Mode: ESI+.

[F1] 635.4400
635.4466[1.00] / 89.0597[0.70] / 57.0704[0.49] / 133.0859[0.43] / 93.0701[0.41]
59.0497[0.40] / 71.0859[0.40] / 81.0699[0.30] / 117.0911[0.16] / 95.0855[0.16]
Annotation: Small ions: 95.0855 C7H11+, 93.0701 C7H9+, 89.0597 C4H9O2+, 81.0699 C6H9+, 71.0859 C5H11+, 59.0497 C3H7O+, 57.0704 C4H9+. Possible markers: 89.0597 (polyethylene glycol unit). No confident formula. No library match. RT 5.4 min.

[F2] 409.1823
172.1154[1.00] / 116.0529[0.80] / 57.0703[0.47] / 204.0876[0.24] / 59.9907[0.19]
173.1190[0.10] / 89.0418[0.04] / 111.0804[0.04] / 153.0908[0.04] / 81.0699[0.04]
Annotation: Ion formula probably C19H30NaO8+. The call may need more than this one scan. Some main peaks are unassigned, so the spectrum may be mixed. RT 5.4 min.

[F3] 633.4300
633.4301[1.00] C32H66KO9+ (precursor) / 89.0596[0.83] / 71.0858[0.43] C5H11+ / 133.0858[0.40] / 57.0704[0.34] C4H9+
87.0439[0.28] C4H7O2+ / 101.0592[0.22] C5H9O2+ / 81.0700[0.15] C6H9+ / 85.1012[0.15] C6H13+ / 109.1014[0.13] C8H13+
Annotation: Ion formula probably C32H66KO9+. This ion alone may not settle the call. RT 5.4 min.

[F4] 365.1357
365.1365[1.00] C20H22NaO5+ (precursor) / 73.0286[0.10] C3H5O2+ / 89.0597[0.07] / 71.0859[0.05] C5H11+ / 57.0703[0.05] C4H9+
95.0855[0.05] C7H11+ / 151.0963[0.04] C6H15O4+ / 81.0701[0.02] C6H9+ / 203.0529[0.02] / 85.1015[0.02] C6H13+
Annotation: Ion formula probably C20H22NaO5+. The call may need more than this one scan. RT 5.5 min.

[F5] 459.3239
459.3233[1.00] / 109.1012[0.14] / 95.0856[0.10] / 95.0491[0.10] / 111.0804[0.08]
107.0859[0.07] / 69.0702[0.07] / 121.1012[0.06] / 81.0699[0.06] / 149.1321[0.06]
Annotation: Small ions: 109.1012 C8H13+, 107.0859 C8H11+, 95.0856 C7H11+, 81.0699 C6H9+, 69.0702 C5H9+. Tentative formulas, best first: C32H43O2+ (score 0.41, explains 100%); C24H47N2O4S+ (score 0.17, explains 100%). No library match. RT 5.5 min.

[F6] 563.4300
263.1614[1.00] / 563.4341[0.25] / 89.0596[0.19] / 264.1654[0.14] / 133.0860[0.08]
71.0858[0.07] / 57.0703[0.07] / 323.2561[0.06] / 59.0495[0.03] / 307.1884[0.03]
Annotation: Small ions: 89.0596 C4H9O2+, 71.0858 C5H11+, 57.0703 C4H9+. Possible markers: 89.0596 (polyethylene glycol unit). No confident formula. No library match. RT 5.5 min.

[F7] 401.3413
291.2678[1.00] C20H35O+ / 292.2710[0.20] / 93.0699[0.15] C7H9+ / 127.0754[0.11] C7H11O2+ / 81.0699[0.09] C6H9+
109.0649[0.07] C7H9O+ / 401.3409[0.06] C27H45O2+ (precursor) / 57.0703[0.06] C4H9+ / 111.0803[0.06] C7H11O+ / 109.1010[0.06] C8H13+
Annotation: Ion formula probably C27H45O2+. RT 5.5 min.

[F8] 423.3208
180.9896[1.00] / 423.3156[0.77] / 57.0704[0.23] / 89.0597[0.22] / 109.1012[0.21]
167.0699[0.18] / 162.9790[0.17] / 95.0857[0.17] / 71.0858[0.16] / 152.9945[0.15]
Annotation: Small ions: 109.1012 C8H13+, 95.0857 C7H11+, 89.0597 C4H9O2+, 71.0858 C5H11+, 57.0704 C4H9+. Possible markers: 89.0597 (polyethylene glycol unit). No confident formula. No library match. RT 5.5 min.

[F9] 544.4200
207.1018[1.00] C12H15O3+ / 95.0492[1.00] C6H7O+ / 99.0440[0.96] C5H7O2+ / 225.1119[0.88] C12H17O4+ / 81.0699[0.67] C6H9+
95.0855[0.64] C7H11+ / 165.0910[0.53] C10H13O2+ / 155.0706[0.52] C8H11O3+ / 179.1070[0.49] C11H15O2+ / 183.1017[0.43] C10H15O3+
Annotation: Likely formula C30H54O7 ([M+NH4]+, ion C30H58NO7+). RT 5.5 min.

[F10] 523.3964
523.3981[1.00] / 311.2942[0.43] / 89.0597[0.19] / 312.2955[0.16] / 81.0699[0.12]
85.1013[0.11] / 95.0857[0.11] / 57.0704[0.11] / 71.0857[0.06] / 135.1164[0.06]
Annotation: Small ions: 95.0857 C7H11+, 89.0597 C4H9O2+, 85.1013 C6H13+, 81.0699 C6H9+, 71.0857 C5H11+, 57.0704 C4H9+. Possible markers: 89.0597 (polyethylene glycol unit). No confident formula. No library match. RT 5.5 min.

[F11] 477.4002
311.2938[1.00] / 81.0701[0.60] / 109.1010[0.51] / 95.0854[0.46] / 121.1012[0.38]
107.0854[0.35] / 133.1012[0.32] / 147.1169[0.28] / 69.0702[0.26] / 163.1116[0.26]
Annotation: Small ions: 147.1169 C11H15+, 109.1010 C8H13+, 107.0854 C8H11+, 95.0854 C7H11+, 81.0701 C6H9+, 69.0702 C5H9+. No confident formula. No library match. RT 5.5 min.

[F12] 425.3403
425.3414[1.00] C29H45O2+ (precursor) / 81.0701[0.16] C6H9+ / 391.3580[0.10] / 95.0855[0.08] C7H11+ / 109.1012[0.07] C8H13+
57.0704[0.06] C4H9+ / 267.1740[0.06] C19H23O+ / 133.1010[0.05] / 69.0702[0.03] C5H9+ / 135.1170[0.03] C10H15+
Annotation: The ion is C29H45O2+. A better scan would help confirm this. RT 5.5 min.

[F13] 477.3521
477.3555[1.00] C27H50NaO5+ (precursor) / 81.0701[0.10] C6H9+ / 109.1012[0.09] C8H13+ / 135.1172[0.07] C10H15+ / 95.0855[0.07] C7H11+
107.0853[0.06] C8H11+ / 121.1013[0.04] / 143.1073[0.04] C8H15O2+ / 71.0861[0.04] C5H11+ / 147.1169[0.03] C11H15+
Annotation: Likely formula C27H50O5 ([M+Na]+, ion C27H50NaO5+). A better scan would help confirm this. RT 5.6 min.

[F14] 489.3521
233.1150[1.00] C12H18NaO3+ / 489.3547[0.25] C28H50NaO5+ (precursor) / 234.1185[0.12]
Annotation: Likely formula C28H50O5 ([M+Na]+, ion C28H50NaO5+). RT 5.6 min.

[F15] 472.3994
95.0492[1.00] C6H7O+ / 111.0805[0.54] C7H11O+ / 153.0911[0.53] / 135.0805[0.12] / 113.0598[0.12] C6H9O2+
361.1934[0.08] / 93.0699[0.07] C7H9+ / 96.0525[0.06] / 154.0942[0.05] / 305.1302[0.04]
Annotation: Likely formula C27H50O5 ([M+NH4]+, ion C27H54NO5+). A better scan would help confirm this. RT 5.6 min.

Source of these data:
Sample origin: Homo sapiens
Instrument: Q Exactive
Method: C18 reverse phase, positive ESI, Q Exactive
Extract: ethanol-water (9:1)
Time: day 3
Material: oral cavity swab
Tags: SEED, untargeted metabolomics, fecal
